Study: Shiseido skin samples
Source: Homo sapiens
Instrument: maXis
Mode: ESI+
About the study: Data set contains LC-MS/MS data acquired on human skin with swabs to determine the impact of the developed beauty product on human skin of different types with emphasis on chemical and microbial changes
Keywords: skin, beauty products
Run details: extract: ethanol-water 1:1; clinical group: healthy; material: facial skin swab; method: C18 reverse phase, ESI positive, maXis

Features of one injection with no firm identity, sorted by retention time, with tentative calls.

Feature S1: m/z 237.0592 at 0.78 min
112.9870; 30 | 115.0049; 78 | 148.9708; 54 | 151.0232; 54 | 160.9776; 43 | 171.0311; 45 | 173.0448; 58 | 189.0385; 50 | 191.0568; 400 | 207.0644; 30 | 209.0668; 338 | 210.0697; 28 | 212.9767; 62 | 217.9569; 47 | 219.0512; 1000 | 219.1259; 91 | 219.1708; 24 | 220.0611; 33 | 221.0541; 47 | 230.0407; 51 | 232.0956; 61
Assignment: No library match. Ranked ion formulas (unconfirmed): C8H13O8+, score 0.90. Top candidate: [M+H]+ of C8H12O8. If C8H13O8+: main product ions: 219.0512 C8H11O7+, 209.0668 C7H13O7+, 191.0568 C7H11O6+, 189.0385 C7H9O6+, 173.0448 C7H9O5+, 151.0232 C4H7O6+, 148.9708 C3HO7+.

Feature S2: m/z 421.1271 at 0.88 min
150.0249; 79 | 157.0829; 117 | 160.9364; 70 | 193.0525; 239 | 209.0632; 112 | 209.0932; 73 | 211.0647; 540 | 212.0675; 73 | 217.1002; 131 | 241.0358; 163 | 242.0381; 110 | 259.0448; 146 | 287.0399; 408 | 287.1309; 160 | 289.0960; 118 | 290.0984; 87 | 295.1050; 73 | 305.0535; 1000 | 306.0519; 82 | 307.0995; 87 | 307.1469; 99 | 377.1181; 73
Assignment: The ion at 211.0647 would be the monomer if this is a proton-bound dimer. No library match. Ranked ion formulas (unconfirmed): C16H25N2O9S+, score 0.08.

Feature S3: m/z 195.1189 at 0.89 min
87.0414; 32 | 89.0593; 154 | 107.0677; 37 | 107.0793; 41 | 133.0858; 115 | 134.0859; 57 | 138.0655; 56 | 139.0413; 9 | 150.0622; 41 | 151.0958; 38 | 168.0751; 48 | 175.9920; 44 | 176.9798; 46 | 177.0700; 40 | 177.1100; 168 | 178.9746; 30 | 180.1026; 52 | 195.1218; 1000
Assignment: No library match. No formula scored well. Mass differences fit H2O to 177.1100, C2H7N to 150.0622.

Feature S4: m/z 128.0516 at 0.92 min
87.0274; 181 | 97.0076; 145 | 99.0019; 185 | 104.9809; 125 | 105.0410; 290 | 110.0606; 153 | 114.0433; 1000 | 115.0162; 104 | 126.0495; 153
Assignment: Tentative composition C6H10NS+. This scan alone may not settle the call. Much of the strong signal is not assigned to this ion.

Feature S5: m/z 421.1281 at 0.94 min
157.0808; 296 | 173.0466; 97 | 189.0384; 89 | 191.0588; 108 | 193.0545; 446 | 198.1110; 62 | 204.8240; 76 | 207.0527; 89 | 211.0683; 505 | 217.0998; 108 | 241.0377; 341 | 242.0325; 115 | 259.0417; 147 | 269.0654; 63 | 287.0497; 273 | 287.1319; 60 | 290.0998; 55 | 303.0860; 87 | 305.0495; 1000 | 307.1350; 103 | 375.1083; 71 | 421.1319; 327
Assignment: The ion at 211.0683 would be the monomer if this is a proton-bound dimer. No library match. Ranked ion formulas (unconfirmed): C16H25N2O9S+, score 0.15.

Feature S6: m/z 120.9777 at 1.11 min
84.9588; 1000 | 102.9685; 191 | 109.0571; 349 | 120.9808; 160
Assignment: Reads as inorganic or metal-containing ion.

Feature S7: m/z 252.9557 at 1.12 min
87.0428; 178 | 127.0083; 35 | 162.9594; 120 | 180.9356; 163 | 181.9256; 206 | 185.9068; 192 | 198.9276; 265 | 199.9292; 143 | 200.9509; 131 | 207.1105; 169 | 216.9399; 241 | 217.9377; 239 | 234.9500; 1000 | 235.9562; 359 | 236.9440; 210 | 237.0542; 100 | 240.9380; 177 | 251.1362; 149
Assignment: Reads as inorganic or metal-containing ion. This scan alone may not settle the call.

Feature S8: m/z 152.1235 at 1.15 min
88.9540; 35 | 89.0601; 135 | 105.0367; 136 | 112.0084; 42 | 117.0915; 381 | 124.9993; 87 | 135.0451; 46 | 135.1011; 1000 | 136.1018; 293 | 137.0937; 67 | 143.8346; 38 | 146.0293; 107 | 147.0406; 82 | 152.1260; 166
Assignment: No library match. No formula scored well.

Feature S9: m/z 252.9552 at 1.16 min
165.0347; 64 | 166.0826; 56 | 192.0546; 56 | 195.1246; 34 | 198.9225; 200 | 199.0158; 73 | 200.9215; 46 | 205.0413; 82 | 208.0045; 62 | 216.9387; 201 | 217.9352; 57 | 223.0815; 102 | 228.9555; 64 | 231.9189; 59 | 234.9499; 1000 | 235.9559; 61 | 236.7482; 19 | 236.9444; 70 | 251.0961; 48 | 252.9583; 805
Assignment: Reads as inorganic or metal-containing ion.

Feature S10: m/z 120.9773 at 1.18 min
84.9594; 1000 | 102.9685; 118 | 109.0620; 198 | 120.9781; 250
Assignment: Reads as inorganic or metal-containing ion.

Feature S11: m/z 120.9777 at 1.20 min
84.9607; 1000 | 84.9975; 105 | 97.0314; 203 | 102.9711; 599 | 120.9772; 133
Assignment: Reads as inorganic or metal-containing ion.

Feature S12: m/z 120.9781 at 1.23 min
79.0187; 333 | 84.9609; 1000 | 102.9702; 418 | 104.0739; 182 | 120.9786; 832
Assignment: Reads as inorganic or metal-containing ion. This scan alone may not settle the call.

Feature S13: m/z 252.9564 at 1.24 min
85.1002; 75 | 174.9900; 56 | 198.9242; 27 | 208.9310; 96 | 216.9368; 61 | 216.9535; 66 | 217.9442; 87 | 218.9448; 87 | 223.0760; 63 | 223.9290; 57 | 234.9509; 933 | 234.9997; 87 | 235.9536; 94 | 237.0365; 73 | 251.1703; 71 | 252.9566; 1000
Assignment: Reads as inorganic or metal-containing ion.

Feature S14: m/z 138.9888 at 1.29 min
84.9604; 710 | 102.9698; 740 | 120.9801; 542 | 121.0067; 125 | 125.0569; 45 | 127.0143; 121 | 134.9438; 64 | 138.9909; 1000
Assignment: Reads as inorganic or metal-containing ion. This scan alone may not settle the call.

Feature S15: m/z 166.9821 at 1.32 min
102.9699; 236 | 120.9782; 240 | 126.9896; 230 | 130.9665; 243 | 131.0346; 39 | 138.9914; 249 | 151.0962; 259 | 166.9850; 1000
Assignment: Reads as inorganic or metal-containing ion. This scan alone may not settle the call.

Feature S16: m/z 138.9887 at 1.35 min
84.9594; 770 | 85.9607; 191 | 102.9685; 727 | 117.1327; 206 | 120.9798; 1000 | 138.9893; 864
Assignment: Reads as inorganic or metal-containing ion. This scan alone may not settle the call.

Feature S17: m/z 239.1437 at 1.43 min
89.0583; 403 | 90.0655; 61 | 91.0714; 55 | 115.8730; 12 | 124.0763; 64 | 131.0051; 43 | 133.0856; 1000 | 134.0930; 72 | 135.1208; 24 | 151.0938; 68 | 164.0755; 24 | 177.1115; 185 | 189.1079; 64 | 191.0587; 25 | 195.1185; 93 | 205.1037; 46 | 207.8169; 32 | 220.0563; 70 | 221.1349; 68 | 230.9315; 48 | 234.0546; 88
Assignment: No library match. Ranked ion formulas (unconfirmed): C10H24O4P+, score 0.25. Small ions: 89.0583 C4H9O2+. Possible markers: 89.0583 (polyethylene glycol unit).

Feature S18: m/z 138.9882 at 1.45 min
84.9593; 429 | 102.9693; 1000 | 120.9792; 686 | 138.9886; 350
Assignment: Reads as inorganic or metal-containing ion. This scan alone may not settle the call.

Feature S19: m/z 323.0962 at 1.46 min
189.0407; 249 <C11H6N2Na+> | 193.0349; 106 | 203.0628; 55 | 207.0579; 149 <C13H7N2O+> | 219.0500; 59 | 225.0673; 94 <C13H9N2O2+> | 233.0692; 120 | 234.0708; 51 | 251.0792; 271 | 253.0949; 61 | 277.0937; 1000 <C15H14N2NaO2+> | 277.2709; 33 | 278.0998; 140 | 278.2741; 12 | 279.0794; 13 | 295.1019; 224 | 296.1095; 229 | 301.1015; 52 | 321.0554; 65 | 323.0980; 219 <C16H16N2NaO4+ precursor>
Assignment: Tentative composition C16H16N2NaO4+.

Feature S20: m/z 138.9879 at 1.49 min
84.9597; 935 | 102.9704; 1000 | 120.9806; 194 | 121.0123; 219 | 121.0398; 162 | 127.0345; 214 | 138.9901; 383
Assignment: Reads as inorganic or metal-containing ion.

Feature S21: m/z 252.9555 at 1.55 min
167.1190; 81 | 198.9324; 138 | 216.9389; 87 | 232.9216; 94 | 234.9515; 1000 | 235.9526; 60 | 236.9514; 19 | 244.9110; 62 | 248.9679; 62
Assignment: Reads as inorganic or metal-containing ion.

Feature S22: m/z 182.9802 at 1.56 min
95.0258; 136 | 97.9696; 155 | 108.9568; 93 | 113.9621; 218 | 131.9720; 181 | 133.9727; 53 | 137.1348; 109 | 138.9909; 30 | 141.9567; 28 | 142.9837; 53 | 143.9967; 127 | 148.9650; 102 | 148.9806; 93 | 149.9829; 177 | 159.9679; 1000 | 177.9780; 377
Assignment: Reads as inorganic or metal-containing ion.
